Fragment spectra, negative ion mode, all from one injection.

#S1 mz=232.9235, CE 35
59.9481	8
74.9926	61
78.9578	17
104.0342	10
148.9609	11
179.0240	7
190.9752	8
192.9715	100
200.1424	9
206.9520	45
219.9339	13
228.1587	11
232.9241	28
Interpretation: Likely inorganic or metal-containing ion. Confidence 0.80. It comes off at 776 s.

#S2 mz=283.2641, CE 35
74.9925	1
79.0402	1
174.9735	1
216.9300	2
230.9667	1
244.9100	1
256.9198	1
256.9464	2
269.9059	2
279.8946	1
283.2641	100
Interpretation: Best ion formula, uncertain: C18H35O2-. It comes off at 775 s.

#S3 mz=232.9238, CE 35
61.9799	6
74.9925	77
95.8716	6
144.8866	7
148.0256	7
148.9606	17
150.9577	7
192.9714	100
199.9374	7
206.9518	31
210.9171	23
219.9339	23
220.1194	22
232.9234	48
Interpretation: Likely inorganic or metal-containing ion. Confidence 0.80. It comes off at 1081 s.

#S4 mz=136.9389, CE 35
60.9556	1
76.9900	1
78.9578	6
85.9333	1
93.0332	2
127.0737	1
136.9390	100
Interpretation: Likely inorganic or metal-containing ion. Confidence 0.80. It comes off at 993 s.

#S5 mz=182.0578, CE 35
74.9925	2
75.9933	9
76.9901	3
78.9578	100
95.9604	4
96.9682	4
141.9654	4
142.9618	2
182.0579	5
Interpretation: Likely inorganic or metal-containing ion. Confidence 0.80. It comes off at 771 s.

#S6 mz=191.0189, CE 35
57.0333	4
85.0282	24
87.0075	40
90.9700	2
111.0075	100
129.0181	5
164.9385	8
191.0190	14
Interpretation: Best ion formula, uncertain: C6H7O7-. This spectrum alone may not be enough to confirm it. It comes off at 898 s.

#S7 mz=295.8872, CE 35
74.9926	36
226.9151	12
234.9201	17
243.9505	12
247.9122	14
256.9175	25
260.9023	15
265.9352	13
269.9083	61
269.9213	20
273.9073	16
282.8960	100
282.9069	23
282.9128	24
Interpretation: Likely inorganic or metal-containing ion. Confidence 0.80. It comes off at 1015 s.

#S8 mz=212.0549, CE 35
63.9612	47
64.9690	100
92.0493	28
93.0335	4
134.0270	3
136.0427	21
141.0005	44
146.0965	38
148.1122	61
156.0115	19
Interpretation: Best ion formula, uncertain: C9H10NO5-. This spectrum alone may not be enough to confirm it. The spectrum may be mixed. It comes off at 727 s.

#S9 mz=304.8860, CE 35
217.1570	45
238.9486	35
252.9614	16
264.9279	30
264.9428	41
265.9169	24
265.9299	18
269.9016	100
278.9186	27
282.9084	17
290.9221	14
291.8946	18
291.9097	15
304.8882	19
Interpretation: Likely inorganic or metal-containing ion. Confidence 0.80. It comes off at 1013 s.

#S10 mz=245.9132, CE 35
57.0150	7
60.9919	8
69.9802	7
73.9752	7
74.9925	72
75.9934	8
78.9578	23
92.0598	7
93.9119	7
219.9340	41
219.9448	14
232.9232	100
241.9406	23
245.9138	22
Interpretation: Likely inorganic or metal-containing ion. Confidence 0.80. It comes off at 842 s.

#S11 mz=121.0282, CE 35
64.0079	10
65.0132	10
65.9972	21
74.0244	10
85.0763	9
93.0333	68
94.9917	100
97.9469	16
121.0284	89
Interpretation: Losses from the precursor: CO to 93.0333. It comes off at 944 s.

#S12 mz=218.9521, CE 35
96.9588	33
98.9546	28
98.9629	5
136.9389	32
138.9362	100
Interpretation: Likely inorganic or metal-containing ion. Confidence 0.65. It comes off at 878 s.

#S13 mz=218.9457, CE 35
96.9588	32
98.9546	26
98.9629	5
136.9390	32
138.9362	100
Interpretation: Likely inorganic or metal-containing ion. Confidence 0.80. It comes off at 868 s.

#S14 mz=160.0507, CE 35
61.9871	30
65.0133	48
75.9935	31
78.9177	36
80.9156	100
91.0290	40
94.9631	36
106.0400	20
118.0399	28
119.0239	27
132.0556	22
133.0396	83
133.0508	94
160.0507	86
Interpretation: Losses from the precursor: HCN to 133.0396, CO to 132.0556, C2H2O to 118.0399. It comes off at 1093 s.

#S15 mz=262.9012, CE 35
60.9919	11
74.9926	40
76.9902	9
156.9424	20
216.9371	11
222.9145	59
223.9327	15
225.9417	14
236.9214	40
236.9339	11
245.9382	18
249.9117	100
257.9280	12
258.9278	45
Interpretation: Likely inorganic or metal-containing ion. Confidence 0.80. It comes off at 1007 s.

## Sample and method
Mass spectrometer: Q Exactive
This injection: method: HILIC negative mode DDA; latitude and longitude as deposited: 48.15 N, 123.01 W; dose: 90 nM; treatment: 13C7,15N-labelled homarine; setting: Puget Sound seawater, 8 m depth, summer; time: 24 hours; material: marine particulate matter on filter
Title: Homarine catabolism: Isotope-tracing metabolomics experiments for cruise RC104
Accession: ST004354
